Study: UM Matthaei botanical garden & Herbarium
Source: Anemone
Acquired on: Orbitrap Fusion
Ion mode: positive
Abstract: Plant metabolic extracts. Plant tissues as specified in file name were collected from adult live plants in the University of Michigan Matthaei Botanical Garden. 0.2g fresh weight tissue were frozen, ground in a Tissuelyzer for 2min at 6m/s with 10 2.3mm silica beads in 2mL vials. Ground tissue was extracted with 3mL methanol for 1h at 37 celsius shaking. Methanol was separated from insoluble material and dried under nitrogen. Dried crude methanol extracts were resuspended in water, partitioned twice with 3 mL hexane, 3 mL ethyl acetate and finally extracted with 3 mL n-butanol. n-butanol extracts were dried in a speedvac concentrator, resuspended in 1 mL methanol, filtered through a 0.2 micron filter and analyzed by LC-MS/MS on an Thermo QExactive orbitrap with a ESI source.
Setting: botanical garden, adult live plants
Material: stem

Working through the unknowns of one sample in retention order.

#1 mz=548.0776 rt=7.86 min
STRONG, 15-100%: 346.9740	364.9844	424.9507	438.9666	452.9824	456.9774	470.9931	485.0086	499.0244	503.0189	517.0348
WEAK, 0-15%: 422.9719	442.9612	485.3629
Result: Neutral losses: CH5N to 517.0348, C2H7N to 503.0189.

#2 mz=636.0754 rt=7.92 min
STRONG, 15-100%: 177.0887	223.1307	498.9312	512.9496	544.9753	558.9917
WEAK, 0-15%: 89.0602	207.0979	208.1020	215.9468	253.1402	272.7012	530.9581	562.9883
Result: Fragments with one fitting formula: 89.0602 C4H9O2+.

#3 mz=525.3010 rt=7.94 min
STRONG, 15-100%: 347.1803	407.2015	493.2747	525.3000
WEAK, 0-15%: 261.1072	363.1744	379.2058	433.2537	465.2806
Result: Formula candidates: C35H41O4+ (score 0.56, explains 91%). Under C35H41O4+: main product ions: 493.2747 C34H37O3+, 465.2806 C33H37O2+, 433.2537 C32H33O+, 407.2015 C29H27O2+, 379.2058 C28H27O+, 363.1744 C27H23O+, 347.1803 C27H23+. Neutral losses: CH4O to 493.2747, C2H4O2 to 465.2806.

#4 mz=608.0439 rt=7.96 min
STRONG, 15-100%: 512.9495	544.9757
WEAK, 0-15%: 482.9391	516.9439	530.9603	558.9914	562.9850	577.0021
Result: Reads as inorganic or metal-containing ion. Confidence 0.80.

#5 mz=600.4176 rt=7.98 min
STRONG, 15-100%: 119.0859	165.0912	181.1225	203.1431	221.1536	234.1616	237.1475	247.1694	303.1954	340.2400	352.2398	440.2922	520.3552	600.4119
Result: Formula candidates: C36H59NO4P+ (score 0.23, explains 100%). Fragments with one fitting formula: 119.0859 C9H11+.

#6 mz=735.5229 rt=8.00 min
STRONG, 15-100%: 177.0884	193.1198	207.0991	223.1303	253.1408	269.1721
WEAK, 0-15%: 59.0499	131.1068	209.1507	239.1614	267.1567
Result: Formula candidates: C37H76NaO12+ (score 0.25, explains 98%). Fragments with one fitting formula: 131.1068 C7H15O2+.

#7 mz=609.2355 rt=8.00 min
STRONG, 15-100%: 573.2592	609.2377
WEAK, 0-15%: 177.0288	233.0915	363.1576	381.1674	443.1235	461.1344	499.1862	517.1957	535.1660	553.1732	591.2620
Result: Neutral losses: HCl to 573.2592, C4H8 to 553.1732.

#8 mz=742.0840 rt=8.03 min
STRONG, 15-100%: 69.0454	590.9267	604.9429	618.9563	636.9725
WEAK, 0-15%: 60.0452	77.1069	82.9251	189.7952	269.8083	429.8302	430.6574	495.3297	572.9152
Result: Fragments with one fitting formula: 69.0454 C3H5N2+, 60.0452 C2H6NO+.

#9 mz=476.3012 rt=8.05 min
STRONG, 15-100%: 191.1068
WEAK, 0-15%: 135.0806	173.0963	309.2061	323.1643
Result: [M+NH4]+ of C27H38O6, probably CCCCOCCOCC(O)COc1ccc(C(C)(C)c2ccc(OCC3CO3)cc2)cc1. Confidence 0.78.
Possible structures for C27H38O6 [M+NH4]+ (probability): 78% CCCCOCCOCC(O)COc1ccc(C(C)(C)c2ccc(OCC3CO3)cc2)cc1; 22% other
Peak formulas, by exact mass: 135.0806 C9H11O+; 173.0963 C12H13O+; 191.1068 C12H15O2+ (*C(C)(C)c1ccc(OCC2CO2)cc1); 309.2061 C18H29O4+ (*C(C)(C)c1ccc(OCC(O)COCCOCCCC)cc1)

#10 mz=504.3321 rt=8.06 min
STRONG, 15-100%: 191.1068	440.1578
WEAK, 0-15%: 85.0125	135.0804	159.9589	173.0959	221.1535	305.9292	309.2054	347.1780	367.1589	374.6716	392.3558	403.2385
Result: Best ion formula, uncertain: C29H46NO6+. Confidence 0.74.
Possible structures for C29H42O6 [M+NH4]+ (probability): 10% Camphoratin C, C=C(CCC(C)C1CCC2C3=C(C(=O)CC21C)C1(C)CCC(O)C(C)(O)C1CC3=O)C(C)C(=O)O; 9% C=C(CCC(C)C1CCC2C3=C(C(=O)CC21C)C1(C)CCC(=O)C(C)(O)C1CC3O)C(C)C(=O)O; 81% other
Peak formulas, by exact mass: 135.0804 C9H11O+; 173.0959 C12H13O+; 191.1068 C12H15O2+; 221.1535 C14H21O2+; 309.2054 C18H29O4+

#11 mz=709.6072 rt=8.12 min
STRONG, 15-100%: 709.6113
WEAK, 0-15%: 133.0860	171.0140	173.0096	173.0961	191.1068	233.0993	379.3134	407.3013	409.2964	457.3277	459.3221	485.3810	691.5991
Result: Neutral losses: H2O to 691.5991. Fragments with one fitting formula: 133.0860 C6H13O3+.

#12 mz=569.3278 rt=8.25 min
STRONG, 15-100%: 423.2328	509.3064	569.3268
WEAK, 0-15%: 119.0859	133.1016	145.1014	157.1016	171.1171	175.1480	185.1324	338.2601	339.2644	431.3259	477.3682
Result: Formula candidates: C25H49N2O12+ (score 0.21, explains 95%). Neutral losses: C2H4O2 to 509.3064. Fragments with one fitting formula: 145.1014 C11H13+, 133.1016 C10H13+, 119.0859 C9H11+.

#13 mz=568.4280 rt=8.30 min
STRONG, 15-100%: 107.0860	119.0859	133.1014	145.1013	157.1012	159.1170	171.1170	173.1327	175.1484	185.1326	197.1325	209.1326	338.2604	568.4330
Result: Formula candidates: C36H59NO2P+ (score 0.13, explains 100%). Fragments with one fitting formula: 173.1327 C13H17+, 171.1170 C13H15+, 159.1170 C12H15+, 157.1012 C12H13+, 145.1013 C11H13+, 133.1014 C10H13+, 119.0859 C9H11+, 107.0860 C8H11+.

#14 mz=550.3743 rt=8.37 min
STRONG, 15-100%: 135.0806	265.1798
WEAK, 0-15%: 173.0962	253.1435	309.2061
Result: Tentatively CCCCOCCOCC(O)COc1ccc(C(C)(C)c2ccc(OCC(O)COCCCC)cc2)cc1 (C31H48O7, [M+NH4]+). Class: Benzene and substituted derivatives. Confidence 0.65.
Possible structures for C31H48O7 [M+NH4]+ (probability): 65% CCCCOCCOCC(O)COc1ccc(C(C)(C)c2ccc(OCC(O)COCCCC)cc2)cc1; 3% CC(C)COCCOCC(O)COc1ccc(C(C)(C)c2ccc(OCC(O)COCC(C)C)cc2)cc1 (in silico); 32% other
Peak formulas, by exact mass: 135.0806 C9H11O+; 173.0962 C12H13O+; 265.1798 C16H25O3+; 309.2061 C18H29O4+

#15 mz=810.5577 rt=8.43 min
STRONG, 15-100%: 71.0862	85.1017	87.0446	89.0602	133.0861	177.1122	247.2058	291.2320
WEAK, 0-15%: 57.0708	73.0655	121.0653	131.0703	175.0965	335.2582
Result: Tentatively CCCCCCCCCc1ccc(OCCOCCOCCOCCOCCOCCOCCOCCOCCOCCOCCOCCOCCO)cc1 or a related isomer (C41H76O14, [M+NH4]+). Confidence 0.52.
Possible structures for C41H76O14 [M+NH4]+ (probability): 23% CCCCCCCCCc1ccc(OCCOCCOCCOCCOCCOCCOCCOCCOCCOCCOCCOCCOCCO)cc1; 5% CCCCCCC(C)(C)c1ccc(OCCOCCOCCOCCOCCOCCOCCOCCOCCOCCOCCOCCOCCO)cc1; 5% CCC(C)CCC(CC)c1ccc(OCCOCCOCCOCCOCCOCCOCCOCCOCCOCCOCCOCCOCCO)cc1; 3% CCCCCC(C)(CC)c1ccc(OCCOCCOCCOCCOCCOCCOCCOCCOCCOCCOCCOCCOCCO)cc1; 64% other
Peak formulas, by exact mass: 57.0708 C4H9+; 71.0862 C5H11+; 73.0655 C4H9O+; 85.1017 C6H13+; 87.0446 C4H7O2+; 89.0602 C4H9O2+; 121.0653 C8H9O+; 131.0703 C6H11O3+; 133.0861 C6H13O3+; 175.0965 C8H15O4+; 177.1122 C8H17O4+; 247.2058 C17H27O+; 291.2320 C19H31O2+; 335.2582 C21H35O3+

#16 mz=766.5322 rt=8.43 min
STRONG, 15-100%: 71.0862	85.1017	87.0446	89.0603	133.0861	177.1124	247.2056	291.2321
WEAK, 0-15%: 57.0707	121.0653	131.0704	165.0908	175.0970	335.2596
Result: Tentatively CCCCCCCCCc1ccc(OCCOCCOCCOCCOCCOCCOCCOCCOCCOCCOCCOCCO)cc1 or a related isomer (C39H72O13, [M+NH4]+). Confidence 0.52.
Possible structures for C39H72O13 [M+NH4]+ (probability): 33% CCCCCCCCCc1ccc(OCCOCCOCCOCCOCCOCCOCCOCCOCCOCCOCCOCCO)cc1; 4% CCCCCCC(C)(C)c1ccc(OCCOCCOCCOCCOCCOCCOCCOCCOCCOCCOCCOCCO)cc1; 63% other
Peak formulas, by exact mass: 57.0707 C4H9+; 71.0862 C5H11+; 85.1017 C6H13+; 87.0446 C4H7O2+; 89.0603 C4H9O2+; 121.0653 C8H9O+; 131.0704 C6H11O3+; 133.0861 C6H13O3+; 165.0908 C10H13O2+; 175.0970 C8H15O4+; 177.1124 C8H17O4+; 247.2056 C17H27O+; 291.2321 C19H31O2+; 335.2596 C21H35O3+

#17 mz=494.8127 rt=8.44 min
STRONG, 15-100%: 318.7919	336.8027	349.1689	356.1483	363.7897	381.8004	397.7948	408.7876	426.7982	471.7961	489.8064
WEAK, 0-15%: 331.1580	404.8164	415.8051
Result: Reads as inorganic or metal-containing ion. Confidence 0.80.

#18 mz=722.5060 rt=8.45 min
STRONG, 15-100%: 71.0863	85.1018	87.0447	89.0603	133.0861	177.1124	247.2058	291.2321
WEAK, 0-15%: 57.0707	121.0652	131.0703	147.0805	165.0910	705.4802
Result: Tentatively CCCCCCCCCc1ccc(OCCOCCOCCOCCOCCOCCOCCOCCOCCOCCOCCO)cc1 or a related isomer (C37H68O12, [M+NH4]+). Confidence 0.52.
Possible structures for C37H68O12 [M+NH4]+ (probability): 37% CCCCCCCCCc1ccc(OCCOCCOCCOCCOCCOCCOCCOCCOCCOCCOCCO)cc1; 11% CCCCCCC(C)(C)c1ccc(OCCOCCOCCOCCOCCOCCOCCOCCOCCOCCOCCO)cc1; 6% CCC(C)CCC(CC)c1ccc(OCCOCCOCCOCCOCCOCCOCCOCCOCCOCCOCCO)cc1; 46% other
Peak formulas, by exact mass: 57.0707 C4H9+; 71.0863 C5H11+; 85.1018 C6H13+; 87.0447 C4H7O2+; 89.0603 C4H9O2+; 121.0652 C8H9O+; 131.0703 C6H11O3+; 133.0861 C6H13O3+; 147.0805 C10H11O+; 165.0910 C10H13O2+; 177.1124 C8H17O4+; 247.2058 C17H27O+; 291.2321 C19H31O2+; 705.4802 C37H69O12+ loss of NH3

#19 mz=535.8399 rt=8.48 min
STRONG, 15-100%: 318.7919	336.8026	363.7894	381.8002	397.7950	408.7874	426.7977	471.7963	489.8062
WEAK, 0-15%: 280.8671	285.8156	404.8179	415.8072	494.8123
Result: Reads as inorganic or metal-containing ion. Confidence 0.80.

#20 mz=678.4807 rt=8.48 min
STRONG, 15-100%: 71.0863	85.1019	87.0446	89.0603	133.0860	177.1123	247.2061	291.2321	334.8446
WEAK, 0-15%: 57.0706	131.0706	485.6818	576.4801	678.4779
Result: Tentatively CC(C)CCCCCCc1ccc(OCCOCCOCCOCCOCCOCCOCCOCCOCCOCCO)cc1 or a related isomer (C35H64O11, [M+NH4]+). Confidence 0.52.
Possible structures for C35H64O11 [M+NH4]+ (probability): 29% CCCCCCCCCc1ccc(OCCOCCOCCOCCOCCOCCOCCOCCOCCOCCO)cc1; 14% CCCCCCC(C)(C)c1ccc(OCCOCCOCCOCCOCCOCCOCCOCCOCCOCCO)cc1; 6% CC(C)C(C)CC(C)(C)c1ccc(OCCOCCOCCOCCOCCOCCOCCOCCOCCOCCO)cc1; 3% CC(C)CCCCCCc1ccc(OCCOCCOCCOCCOCCOCCOCCOCCOCCOCCO)cc1; 48% other
Peak formulas, by exact mass: 57.0706 C4H9+; 71.0863 C5H11+; 85.1019 C6H13+; 87.0446 C4H7O2+; 89.0603 C4H9O2+; 131.0706 C6H11O3+; 133.0860 C6H13O3+; 177.1123 C8H17O4+; 247.2061 C17H27O+; 291.2321 C19H31O2+; 678.4779 C35H68NO11+ (precursor)

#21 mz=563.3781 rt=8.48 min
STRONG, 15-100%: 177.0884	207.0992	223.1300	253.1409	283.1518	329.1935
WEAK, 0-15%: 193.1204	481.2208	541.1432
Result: Formula candidates: C27H56NaO10+ (score 0.21, explains 89%).
